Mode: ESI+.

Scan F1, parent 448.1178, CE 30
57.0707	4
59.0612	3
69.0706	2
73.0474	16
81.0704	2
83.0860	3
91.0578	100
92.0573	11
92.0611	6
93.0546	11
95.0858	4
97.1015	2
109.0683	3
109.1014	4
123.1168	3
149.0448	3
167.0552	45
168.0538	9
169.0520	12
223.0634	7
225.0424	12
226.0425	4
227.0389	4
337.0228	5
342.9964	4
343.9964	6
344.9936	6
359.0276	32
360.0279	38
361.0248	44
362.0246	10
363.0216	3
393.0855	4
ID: By mass alone: 93.0546 C3H9O3+. Ranked ion formulas (unconfirmed): C20H22N3O7S+, score 0.20. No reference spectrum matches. The spectrum may be mixed. Retention 14.1 min.

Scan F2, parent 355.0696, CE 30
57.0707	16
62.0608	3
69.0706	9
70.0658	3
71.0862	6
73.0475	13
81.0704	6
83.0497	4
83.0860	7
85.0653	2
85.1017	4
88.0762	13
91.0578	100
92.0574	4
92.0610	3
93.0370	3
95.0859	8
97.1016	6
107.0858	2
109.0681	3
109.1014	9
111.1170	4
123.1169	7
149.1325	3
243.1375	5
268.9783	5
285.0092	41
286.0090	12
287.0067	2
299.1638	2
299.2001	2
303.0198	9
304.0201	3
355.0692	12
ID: Likely siloxane background ion. (p = 0.95). Retention 14.2 min.

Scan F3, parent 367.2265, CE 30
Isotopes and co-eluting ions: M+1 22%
55.0551	3
57.0707	100	C4H9+
58.0740	6
69.0706	12	C5H9+
71.0862	10	C5H11+
81.0704	7	C6H9+
83.0860	14	C6H11+
85.0653	4	C5H9O+
85.1017	5	C6H13+
95.0861	8	C7H11+
97.1016	8	C7H13+
107.0860	2
109.1013	11	C8H13+
111.1170	8	C8H15+
123.1169	9
137.1323	2
227.1061	15	C15H15O2+
237.0905	9	C16H13O2+
255.1010	18
256.1043	2
283.1688	59	C19H23O2+ (loss of C5H8O)
284.1723	12
293.1529	8
311.1634	27
311.2363	13
312.1673	6
339.2313	30	C23H31O2+ (loss of CO)
340.2346	7
349.2157	16	C24H29O2+ (loss of H2O)
350.2200	4
353.2104	19	C23H29O3+ (loss of CH2)
361.2774	2
365.3018	22
367.2260	33	C24H31O3+ precursor
ID: C24H31O3+; most likely C24H30O3 as [M+H]+. No structure assigned. (p = 0.83). Retention 14.2 min.

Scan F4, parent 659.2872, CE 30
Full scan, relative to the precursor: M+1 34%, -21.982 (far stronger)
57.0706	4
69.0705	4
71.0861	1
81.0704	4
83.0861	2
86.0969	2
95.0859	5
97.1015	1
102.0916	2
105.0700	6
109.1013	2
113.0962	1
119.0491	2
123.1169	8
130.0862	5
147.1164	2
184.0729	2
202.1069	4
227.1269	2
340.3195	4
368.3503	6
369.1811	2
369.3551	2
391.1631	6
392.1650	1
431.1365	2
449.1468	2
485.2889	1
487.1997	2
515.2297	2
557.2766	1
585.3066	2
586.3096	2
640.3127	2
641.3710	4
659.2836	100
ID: By mass alone: 130.0862 C6H12NO2+, 113.0962 C7H13O+, 109.1013 C8H13+, 105.0700 C8H9+, 102.0916 C5H12NO+, 97.1015 C7H13+, 95.0859 C7H11+, 86.0969 C5H12N+, 83.0861 C6H11+, 81.0704 C6H9+, 71.0861 C5H11+, 69.0705 C5H9+, 57.0706 C4H9+. No formula scored well. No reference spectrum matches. Retention 14.2 min.

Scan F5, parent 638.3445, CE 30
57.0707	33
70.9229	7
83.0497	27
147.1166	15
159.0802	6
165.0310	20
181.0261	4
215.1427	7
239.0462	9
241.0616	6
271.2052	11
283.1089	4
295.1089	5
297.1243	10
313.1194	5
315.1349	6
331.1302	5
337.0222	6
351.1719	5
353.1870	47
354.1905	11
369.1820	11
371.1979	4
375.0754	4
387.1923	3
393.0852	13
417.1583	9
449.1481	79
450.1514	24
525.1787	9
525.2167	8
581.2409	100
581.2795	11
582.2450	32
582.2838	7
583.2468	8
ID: By mass alone: 147.1166 C11H15+, 83.0497 C5H7O+. No formula scored well. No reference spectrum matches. The spectrum may be mixed. Retention 14.2 min.

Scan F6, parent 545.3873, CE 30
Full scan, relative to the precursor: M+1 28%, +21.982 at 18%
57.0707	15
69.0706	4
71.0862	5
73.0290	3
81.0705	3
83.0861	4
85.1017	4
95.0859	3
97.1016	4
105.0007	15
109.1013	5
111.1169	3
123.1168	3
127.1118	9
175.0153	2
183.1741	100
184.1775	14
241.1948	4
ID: Ranked ion formulas (unconfirmed): C30H57O6S+, score 0.65. Top candidate: [M+H]+ of C30H56O6S. If C30H57O6S+: fragment formulas: 241.1948 C18H25+, 183.1741 C12H23O+, 127.1118 C8H15O+, 109.1013 C8H13+, 105.0007 C3H5O2S+, 97.1016 C7H13+, 85.1017 C6H13+, 83.0861 C6H11+, 71.0862 C5H11+, 57.0707 C4H9+. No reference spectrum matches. Retention 14.2 min.

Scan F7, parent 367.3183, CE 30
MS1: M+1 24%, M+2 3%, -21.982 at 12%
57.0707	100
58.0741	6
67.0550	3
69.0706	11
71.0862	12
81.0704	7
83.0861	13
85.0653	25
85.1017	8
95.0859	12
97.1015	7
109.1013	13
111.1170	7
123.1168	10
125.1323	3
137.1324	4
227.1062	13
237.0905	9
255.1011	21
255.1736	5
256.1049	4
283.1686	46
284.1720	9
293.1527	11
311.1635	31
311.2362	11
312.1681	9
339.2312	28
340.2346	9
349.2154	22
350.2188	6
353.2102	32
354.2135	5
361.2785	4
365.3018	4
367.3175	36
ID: Composition C21H44NaO3+; not identified further. Another ion of the same compound would help confirm this. Retention 14.2 min.

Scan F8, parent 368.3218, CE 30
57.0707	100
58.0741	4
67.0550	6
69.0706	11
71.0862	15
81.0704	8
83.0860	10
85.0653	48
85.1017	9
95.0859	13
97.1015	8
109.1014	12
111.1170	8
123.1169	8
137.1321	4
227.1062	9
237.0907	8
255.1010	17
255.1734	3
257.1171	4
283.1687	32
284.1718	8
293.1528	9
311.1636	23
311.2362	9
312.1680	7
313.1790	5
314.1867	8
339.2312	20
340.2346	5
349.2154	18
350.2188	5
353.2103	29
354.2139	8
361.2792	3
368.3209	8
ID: By mass alone: 111.1170 C8H15+, 109.1014 C8H13+, 97.1015 C7H13+, 95.0859 C7H11+, 85.1017 C6H13+, 85.0653 C5H9O+, 83.0860 C6H11+, 81.0704 C6H9+, 71.0862 C5H11+, 69.0706 C5H9+. No formula scored well. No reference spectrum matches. The spectrum may be mixed. Retention 14.2 min.

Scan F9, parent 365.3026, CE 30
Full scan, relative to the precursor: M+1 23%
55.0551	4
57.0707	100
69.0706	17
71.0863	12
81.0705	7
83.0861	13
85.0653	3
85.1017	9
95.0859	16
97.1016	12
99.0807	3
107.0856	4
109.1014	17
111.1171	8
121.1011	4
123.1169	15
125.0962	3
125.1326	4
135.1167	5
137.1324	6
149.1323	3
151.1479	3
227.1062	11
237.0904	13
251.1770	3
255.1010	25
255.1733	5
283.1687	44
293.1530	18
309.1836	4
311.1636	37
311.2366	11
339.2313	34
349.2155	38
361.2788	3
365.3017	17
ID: By mass alone: 137.1324 C10H17+, 111.1171 C8H15+, 109.1014 C8H13+, 97.1016 C7H13+, 95.0859 C7H11+, 85.1017 C6H13+, 83.0861 C6H11+, 81.0705 C6H9+, 71.0863 C5H11+, 69.0706 C5H9+. No formula scored well. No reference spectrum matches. Retention 14.2 min.

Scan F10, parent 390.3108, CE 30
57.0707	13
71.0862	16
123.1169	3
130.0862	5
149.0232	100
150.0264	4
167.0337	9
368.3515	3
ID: By mass alone: 130.0862 C6H12NO2+, 71.0862 C5H11+. No formula scored well. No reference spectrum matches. Retention 14.2 min.

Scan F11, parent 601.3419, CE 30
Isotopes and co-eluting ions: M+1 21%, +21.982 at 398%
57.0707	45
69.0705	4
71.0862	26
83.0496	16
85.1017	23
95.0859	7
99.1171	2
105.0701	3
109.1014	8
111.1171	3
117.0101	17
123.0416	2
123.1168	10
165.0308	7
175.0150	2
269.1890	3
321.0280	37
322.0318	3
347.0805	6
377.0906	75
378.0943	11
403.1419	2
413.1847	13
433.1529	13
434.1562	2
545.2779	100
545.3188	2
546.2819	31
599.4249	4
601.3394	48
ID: By mass alone: 109.1014 C8H13+, 95.0859 C7H11+, 85.1017 C6H13+, 83.0496 C5H7O+, 71.0862 C5H11+. No formula scored well. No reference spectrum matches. Retention 14.2 min.

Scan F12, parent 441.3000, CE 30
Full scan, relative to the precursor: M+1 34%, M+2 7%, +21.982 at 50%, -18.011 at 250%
57.0707	100	C4H9+
69.0706	9	C5H9+
71.0861	11	C5H11+
83.0860	10	C6H11+
95.0859	12	C7H11+
97.1014	8	C7H13+
107.0858	7	C8H11+
109.1014	15	C8H13+
123.1168	20
135.0803	24	C9H11O+
137.0961	9	C9H13O+
151.1478	8	C11H19+
166.0985	13	C10H14O2+•
175.1479	9	C13H19+
179.1426	8	C12H19O+
191.1428	21	C13H19O+
195.1376	27	C12H19O2+
204.1508	8
206.1662	40	C14H22O+•
207.1377	24	C13H19O2+
229.1221	11	C15H17O2+
233.1531	25	C15H21O2+
283.1688	12	C19H23O2+
297.1842	20
313.1794	10	C20H25O3+
329.1738	31
330.1798	7
339.2303	11
341.2108	8	C22H29O3+
353.2466	20
367.2268	7	C24H31O3+ (loss of C4H10O)
385.2365	60
386.2415	31
409.3096	7
439.2845	14
441.2982	29	C28H41O4+ precursor
ID: Best ion formula, uncertain: C28H41O4+. This scan alone may not settle the call. (p = 0.75). Retention 14.3 min.

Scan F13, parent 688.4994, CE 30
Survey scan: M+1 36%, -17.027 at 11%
55.0550	3
57.0707	10	C4H9+
67.0549	7	C5H7+
71.0862	6	C5H11+
81.0704	7	C6H9+
83.0859	10	C6H11+
85.1016	3
95.0859	10	C7H11+
97.1015	20	C7H13+
105.0700	4	C8H9+
107.0856	3
109.1014	11	C8H13+
123.1169	8
125.0961	45	C8H13O+
126.0993	2
135.0802	3
137.1322	2
143.1063	7	C8H15O2+
153.0910	9	C9H13O2+
171.1014	9	C9H15O3+
184.0732	7
189.1118	85	C9H17O4+
190.1153	6
227.1273	100	C12H19O4+
228.1304	10
239.2365	8	C16H31O+
245.1379	8	C12H21O5+
397.2214	32
398.2241	8
415.2318	8
416.2352	2
465.3563	2
483.3674	50	C28H51O6+
484.3709	17
653.4603	7
654.4642	5
ID: Best ion formula, uncertain: C37H70NO10+. Retention 14.3 min.

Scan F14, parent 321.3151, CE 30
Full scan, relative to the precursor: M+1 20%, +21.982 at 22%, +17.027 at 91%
55.0551	21	C4H7+
57.0707	96	C4H9+
67.0549	16	C5H7+
69.0706	87	C5H9+
71.0499	17	C4H7O+
71.0862	65	C5H11+
81.0704	56	C6H9+
83.0860	72	C6H11+
85.0653	14	C5H9O+
85.1016	52	C6H13+
93.0703	15	C7H9+
95.0859	97	C7H11+
97.0650	23	C6H9O+
97.1015	57	C7H13+
105.0701	6	C8H9+
107.0857	26	C8H11+
109.1013	100	C8H13+
111.0806	41	C7H11O+
111.1170	41	C8H15+
119.0855	11	C9H11+
121.1012	28	C9H13+
123.1168	69
125.0961	13	C8H13O+
125.1325	14	C9H17+
135.1166	27	C10H15+
137.1323	36	C10H17+
139.1115	10	C9H15O+
149.1324	17	C11H17+
151.1479	18	C11H19+
153.1273	17	C10H17O+
163.1479	17	C12H19+
165.1638	6	C12H21+
177.1637	16	C13H21+
191.1796	6	C14H23+
299.0609	15
321.3146	71	C22H41O+ precursor
ID: C22H41O+; most likely C22H42O2 as [M+H-H2O]+. No structure assigned. (p = 0.84). Retention 14.3 min.

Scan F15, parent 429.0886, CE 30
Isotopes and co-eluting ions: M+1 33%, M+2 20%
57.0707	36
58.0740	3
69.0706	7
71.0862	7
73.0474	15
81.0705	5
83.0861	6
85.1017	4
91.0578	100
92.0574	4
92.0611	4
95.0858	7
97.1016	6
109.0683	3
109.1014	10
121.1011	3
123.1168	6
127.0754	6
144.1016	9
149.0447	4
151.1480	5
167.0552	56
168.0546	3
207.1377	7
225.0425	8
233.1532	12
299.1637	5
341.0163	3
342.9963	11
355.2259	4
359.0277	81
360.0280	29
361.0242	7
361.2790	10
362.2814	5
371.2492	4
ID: Likely metal adduct ion. (p = 0.97). Retention 14.3 min.

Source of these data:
Organism: Cricetulus griseus
Mass spectrometer: Thermo Q Exactive Orbitrap
Material: Golgi membrane from CHO cells
Extract: acidified chloroform/methanol (1:2)
Run details: Golgi membrane sample; chromatography: Reversed phase; ACQUITY BEH C8 column (2.1 × 100 mm, 1.7 µm)
Study: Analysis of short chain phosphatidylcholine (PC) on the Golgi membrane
